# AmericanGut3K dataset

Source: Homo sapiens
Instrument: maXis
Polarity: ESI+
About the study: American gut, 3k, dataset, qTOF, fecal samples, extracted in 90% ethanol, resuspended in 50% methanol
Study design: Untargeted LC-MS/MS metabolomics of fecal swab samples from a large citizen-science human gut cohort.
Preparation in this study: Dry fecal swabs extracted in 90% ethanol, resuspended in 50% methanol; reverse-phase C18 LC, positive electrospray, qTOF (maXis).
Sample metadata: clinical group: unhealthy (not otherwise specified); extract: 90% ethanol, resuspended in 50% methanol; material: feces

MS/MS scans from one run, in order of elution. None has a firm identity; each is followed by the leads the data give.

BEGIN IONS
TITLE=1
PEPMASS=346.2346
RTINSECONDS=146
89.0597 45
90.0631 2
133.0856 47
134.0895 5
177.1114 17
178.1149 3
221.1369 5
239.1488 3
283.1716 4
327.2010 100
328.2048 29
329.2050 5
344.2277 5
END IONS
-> Tentatively heptaethylene glycol, OCCOCCOCCOCCOCCOCCOCCO (C14H30O8, [M+NH4]+). The selected precursor is its M+2 isotope peak.

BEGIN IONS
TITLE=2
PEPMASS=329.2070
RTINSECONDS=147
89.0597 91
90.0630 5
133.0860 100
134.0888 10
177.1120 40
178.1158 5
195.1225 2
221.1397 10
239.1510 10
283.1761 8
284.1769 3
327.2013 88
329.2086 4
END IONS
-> Fragments with one fitting formula: 89.0597 C4H9O2+. No confident formula. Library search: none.

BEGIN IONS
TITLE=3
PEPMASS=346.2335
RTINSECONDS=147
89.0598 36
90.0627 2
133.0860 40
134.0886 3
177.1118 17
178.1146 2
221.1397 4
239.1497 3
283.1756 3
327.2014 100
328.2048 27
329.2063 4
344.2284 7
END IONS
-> Fragments with one fitting formula: 89.0598 C4H9O2+. No confident formula. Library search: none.

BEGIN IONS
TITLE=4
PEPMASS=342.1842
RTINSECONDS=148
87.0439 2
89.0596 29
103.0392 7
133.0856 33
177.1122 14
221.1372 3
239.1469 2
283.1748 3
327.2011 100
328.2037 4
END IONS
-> Likely magnesium adduct ion: MgC18H28N3S+.

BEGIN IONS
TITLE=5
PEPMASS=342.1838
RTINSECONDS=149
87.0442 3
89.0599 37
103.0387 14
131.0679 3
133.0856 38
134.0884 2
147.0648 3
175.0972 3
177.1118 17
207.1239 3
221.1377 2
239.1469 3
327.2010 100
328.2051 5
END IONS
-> Likely magnesium adduct ion: MgC18H28N3S+.

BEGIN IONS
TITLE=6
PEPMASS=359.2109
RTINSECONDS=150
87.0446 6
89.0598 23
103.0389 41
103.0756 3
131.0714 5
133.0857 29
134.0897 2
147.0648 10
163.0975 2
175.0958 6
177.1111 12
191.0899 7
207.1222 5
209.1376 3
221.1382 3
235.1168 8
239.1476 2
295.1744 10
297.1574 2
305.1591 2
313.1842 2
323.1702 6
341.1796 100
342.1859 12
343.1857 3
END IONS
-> Likely magnesium adduct ion: MgC17H35O4S+.

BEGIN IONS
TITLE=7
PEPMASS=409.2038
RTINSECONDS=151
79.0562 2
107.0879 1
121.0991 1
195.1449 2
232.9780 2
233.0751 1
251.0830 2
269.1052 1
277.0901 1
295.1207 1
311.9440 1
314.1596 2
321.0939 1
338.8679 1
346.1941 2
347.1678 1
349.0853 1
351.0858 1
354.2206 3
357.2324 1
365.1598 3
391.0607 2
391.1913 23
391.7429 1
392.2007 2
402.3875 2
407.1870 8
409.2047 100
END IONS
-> Losses from the precursor: H2O to 391.1913. Formula candidates: C20H27F2N4O3+ 0.10. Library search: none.

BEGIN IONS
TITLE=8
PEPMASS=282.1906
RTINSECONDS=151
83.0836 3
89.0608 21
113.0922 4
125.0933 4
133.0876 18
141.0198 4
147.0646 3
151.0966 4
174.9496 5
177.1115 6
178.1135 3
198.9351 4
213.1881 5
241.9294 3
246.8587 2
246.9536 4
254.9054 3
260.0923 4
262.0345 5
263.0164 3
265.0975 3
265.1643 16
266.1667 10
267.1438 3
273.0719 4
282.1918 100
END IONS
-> Best ion formula, uncertain: C12H28NO6+. This scan alone may not settle the call.

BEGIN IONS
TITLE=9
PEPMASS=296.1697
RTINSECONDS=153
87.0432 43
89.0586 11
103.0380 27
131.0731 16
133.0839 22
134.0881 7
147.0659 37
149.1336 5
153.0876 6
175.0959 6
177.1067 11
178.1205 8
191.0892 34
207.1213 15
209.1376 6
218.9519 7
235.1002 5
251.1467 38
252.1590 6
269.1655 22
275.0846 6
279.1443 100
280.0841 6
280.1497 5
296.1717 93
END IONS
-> Losses from the precursor: CH3NO to 251.1467. Fragments with one fitting formula: 103.0380 C4H7O3+, 89.0586 C4H9O2+, 87.0432 C4H7O2+. No confident formula. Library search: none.

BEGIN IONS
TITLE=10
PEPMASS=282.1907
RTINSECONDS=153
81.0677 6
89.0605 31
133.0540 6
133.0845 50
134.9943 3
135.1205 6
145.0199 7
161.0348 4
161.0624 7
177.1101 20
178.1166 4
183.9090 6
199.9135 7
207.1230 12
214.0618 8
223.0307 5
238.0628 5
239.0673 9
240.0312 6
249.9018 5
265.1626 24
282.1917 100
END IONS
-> Best ion formula, uncertain: C12H28NO6+.

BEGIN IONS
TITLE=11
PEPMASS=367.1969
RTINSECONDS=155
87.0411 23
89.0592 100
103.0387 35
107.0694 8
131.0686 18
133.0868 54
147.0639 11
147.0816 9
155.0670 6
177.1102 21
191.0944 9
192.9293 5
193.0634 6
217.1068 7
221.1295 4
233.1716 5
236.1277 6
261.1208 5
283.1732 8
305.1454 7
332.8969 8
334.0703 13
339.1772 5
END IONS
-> Likely formula C16H30O9 ([M+H]+, ion C16H31O9+). This scan alone may not settle the call.
Assigned peaks: 283.1732: C12H27O7+ loss of C4H4O2; 217.1068: C10H17O5+ loss of C6H14O4; 193.0634: C14H9O+ loss of C2H22O8; 147.0639: C6H11O4+; 107.0694: C4H11O3+; 103.0387: C4H7O3+; 89.0592: C4H9O2+

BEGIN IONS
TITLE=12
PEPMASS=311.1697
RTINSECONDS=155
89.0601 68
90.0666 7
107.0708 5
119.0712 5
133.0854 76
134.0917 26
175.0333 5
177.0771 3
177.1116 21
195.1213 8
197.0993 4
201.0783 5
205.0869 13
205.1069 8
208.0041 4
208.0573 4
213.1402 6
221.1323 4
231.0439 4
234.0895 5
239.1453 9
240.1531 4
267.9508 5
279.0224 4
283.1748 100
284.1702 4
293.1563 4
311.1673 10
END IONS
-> Tentatively O=COCCOCCOCCOCCOCCOCCO (C13H26O8, [M+H]+).
Candidates for C13H26O8 [M+H]+, with the chance of each: O=COCCOCCOCCOCCOCCOCCO (67%); other (33%)
Assigned peaks: 311.1673: precursor; 283.1748: C12H27O7+ loss of CO; 205.1069: C9H17O5+ loss of C4H10O3; 195.1213: C8H19O5+ loss of C5H8O3; 107.0708: C4H11O3+; 89.0601: C4H9O2+

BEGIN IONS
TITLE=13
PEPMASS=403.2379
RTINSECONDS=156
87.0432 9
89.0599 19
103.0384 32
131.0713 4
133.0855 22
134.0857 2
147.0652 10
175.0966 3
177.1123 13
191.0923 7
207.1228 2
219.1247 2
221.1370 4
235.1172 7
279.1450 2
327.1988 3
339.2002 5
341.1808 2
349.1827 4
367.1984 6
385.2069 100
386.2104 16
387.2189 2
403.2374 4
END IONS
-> Likely magnesium adduct ion: MgC14H36N4O6Na+.

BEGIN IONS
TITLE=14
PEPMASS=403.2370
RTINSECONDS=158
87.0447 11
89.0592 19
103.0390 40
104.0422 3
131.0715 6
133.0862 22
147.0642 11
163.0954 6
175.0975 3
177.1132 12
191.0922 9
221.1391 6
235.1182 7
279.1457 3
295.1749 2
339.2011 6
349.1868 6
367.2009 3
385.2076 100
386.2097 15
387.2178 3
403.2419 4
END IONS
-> Likely magnesium adduct ion: MgC14H36N4O6Na+.

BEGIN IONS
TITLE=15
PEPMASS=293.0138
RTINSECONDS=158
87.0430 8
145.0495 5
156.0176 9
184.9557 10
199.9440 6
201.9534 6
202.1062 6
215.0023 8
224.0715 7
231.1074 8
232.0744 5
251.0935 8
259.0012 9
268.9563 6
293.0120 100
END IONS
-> Ion formula C9H10N4NaO2S2+; adduct and structure open. Another ion of the same compound would help confirm this.
